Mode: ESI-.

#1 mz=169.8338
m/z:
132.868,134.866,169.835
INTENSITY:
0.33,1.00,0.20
Reads as inorganic or metal-containing ion. (p = 0.65). It comes off at 21 s. Energy setting: 77.

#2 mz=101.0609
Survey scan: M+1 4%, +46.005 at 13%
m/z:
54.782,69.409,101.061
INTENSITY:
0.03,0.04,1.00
Ion formula C5H9O2-; adduct and structure open. A better scan would help confirm this. It comes off at 21 s. Energy setting: 77.

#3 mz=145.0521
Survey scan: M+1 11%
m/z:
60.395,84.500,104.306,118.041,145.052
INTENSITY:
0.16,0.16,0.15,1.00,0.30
C7H5N4-; most likely C7H6N4 as [M-H]-. No structure assigned. A better scan would help confirm this. (p = 0.92). It comes off at 21 s. Energy setting: 77.
Peaks: 118.041 = C6H4N3- loss of HCN; 145.052 = C7H5N4- precursor

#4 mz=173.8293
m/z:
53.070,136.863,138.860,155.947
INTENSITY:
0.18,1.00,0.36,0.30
Reads as inorganic or metal-containing ion. (p = 0.80) The spectrum may be mixed. It comes off at 22 s. Energy setting: 77.

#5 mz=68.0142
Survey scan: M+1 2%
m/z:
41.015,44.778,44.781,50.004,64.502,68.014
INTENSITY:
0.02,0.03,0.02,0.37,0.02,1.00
C3H2NO-; most likely C3H3NO as [M-H]-. No structure assigned. (p = 0.97). It comes off at 22 s. Energy setting: 77.
Peaks: 50.004 = C3N- loss of H2O; 68.014 = C3H2NO- precursor

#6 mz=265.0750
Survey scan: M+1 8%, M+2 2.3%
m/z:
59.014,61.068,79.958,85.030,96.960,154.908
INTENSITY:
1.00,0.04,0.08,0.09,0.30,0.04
C10H17O6S-; most likely C10H18O6S as [M-H]-. No structure assigned. A better scan would help confirm this. (p = 0.79). It comes off at 23 s. Energy setting: 77.
Peaks: 59.014 = C2H3O2-; 85.030 = C4H5O2- loss of C6H12O4S; 96.960 = HO4S- loss of C10H16O2

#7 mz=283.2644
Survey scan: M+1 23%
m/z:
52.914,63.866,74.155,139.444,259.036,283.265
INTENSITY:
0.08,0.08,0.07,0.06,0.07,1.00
Ion formula C18H35O2-; adduct and structure open. A better scan would help confirm this. It comes off at 23 s. Energy setting: 77.

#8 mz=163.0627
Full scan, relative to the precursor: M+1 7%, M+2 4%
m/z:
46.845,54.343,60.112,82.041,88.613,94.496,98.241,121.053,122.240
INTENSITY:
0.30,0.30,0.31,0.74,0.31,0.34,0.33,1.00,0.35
Ion formula probably C7H7N4O-. Much of the strong signal is not assigned to this ion. It comes off at 24 s. Energy setting: 77.

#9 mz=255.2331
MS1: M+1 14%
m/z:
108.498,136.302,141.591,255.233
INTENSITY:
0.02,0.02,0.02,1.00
Ion formula C16H31O2-; adduct and structure open. A better scan would help confirm this. It comes off at 25 s. Energy setting: 77.

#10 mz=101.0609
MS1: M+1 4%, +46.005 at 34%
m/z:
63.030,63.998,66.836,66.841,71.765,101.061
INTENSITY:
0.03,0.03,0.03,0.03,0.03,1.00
Ion formula C5H9O2-; adduct and structure open. A better scan would help confirm this. It comes off at 25 s. Energy setting: 77.

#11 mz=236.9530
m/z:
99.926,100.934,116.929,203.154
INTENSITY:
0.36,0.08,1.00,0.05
Reads as inorganic or metal-containing ion. A better scan would help confirm this. (p = 0.78). It comes off at 25 s. Energy setting: 77.

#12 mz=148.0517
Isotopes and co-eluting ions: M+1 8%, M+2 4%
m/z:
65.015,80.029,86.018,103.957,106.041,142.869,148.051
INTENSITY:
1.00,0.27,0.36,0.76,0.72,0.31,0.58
C7H6N3O-; most likely C7H7N3O as [M-H]-. No structure assigned. A better scan would help confirm this. (p = 0.74). It comes off at 25 s. Energy setting: 77.
Peaks: 65.015 = C3HN2- loss of C4H5NO; 106.041 = C5H4N3- loss of C2H2O; 148.051 = C7H6N3O- precursor

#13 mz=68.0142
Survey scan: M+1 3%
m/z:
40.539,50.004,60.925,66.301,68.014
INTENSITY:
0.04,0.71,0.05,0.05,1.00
C3H2NO-; most likely C3H3NO as [M-H]-. No structure assigned. (p = 0.92). It comes off at 26 s. Energy setting: 77.
Peaks: 50.004 = C3N- loss of H2O; 68.014 = C3H2NO- precursor

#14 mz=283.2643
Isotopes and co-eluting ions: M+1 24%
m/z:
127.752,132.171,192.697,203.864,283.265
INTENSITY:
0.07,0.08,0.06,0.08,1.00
Ion formula probably C18H35O2-. A better scan would help confirm this. It comes off at 27 s. Energy setting: 77.

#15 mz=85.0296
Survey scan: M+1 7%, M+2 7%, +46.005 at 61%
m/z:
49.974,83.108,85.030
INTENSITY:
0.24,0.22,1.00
Ion formula C4H5O2-; adduct and structure open. A better scan would help confirm this. It comes off at 27 s. Energy setting: 77.

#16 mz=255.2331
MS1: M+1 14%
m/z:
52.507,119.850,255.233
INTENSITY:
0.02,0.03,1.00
Ion formula probably C16H31O2-. A better scan would help confirm this. It comes off at 28 s. Energy setting: 77.

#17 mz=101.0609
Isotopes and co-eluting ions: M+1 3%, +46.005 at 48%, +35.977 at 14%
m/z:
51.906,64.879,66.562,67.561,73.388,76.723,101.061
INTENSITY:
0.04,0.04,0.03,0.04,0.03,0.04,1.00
Ion formula C5H9O2-; adduct and structure open. A better scan would help confirm this. It comes off at 28 s. Energy setting: 77.

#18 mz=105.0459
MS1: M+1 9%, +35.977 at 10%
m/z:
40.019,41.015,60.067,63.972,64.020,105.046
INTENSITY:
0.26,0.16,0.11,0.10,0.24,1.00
C6H5N2-; most likely C6H6N2 as [M-H]-. No structure assigned. (p = 0.88). It comes off at 29 s. Energy setting: 77.
Peaks: 40.019 = C2H2N- loss of C4H3N; 64.020 = C4H2N- loss of C2H3N; 105.046 = C6H5N2- precursor

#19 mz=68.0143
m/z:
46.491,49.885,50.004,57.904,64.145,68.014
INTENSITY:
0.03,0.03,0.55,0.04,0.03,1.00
C3H2NO-; most likely C3H3NO as [M-H]-. No structure assigned. (p = 0.91). It comes off at 30 s. Energy setting: 77.
Peaks: 50.004 = C3N- loss of H2O; 68.014 = C3H2NO- precursor

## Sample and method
Species: Escherichia coli
MS platform: Thermo Orbitrap Exploris 240
Run details: material: bacterial cell pellet; treatment: untreated growth control; time: 2 h; strain: clinical isolate; timepoint: 2h
Study: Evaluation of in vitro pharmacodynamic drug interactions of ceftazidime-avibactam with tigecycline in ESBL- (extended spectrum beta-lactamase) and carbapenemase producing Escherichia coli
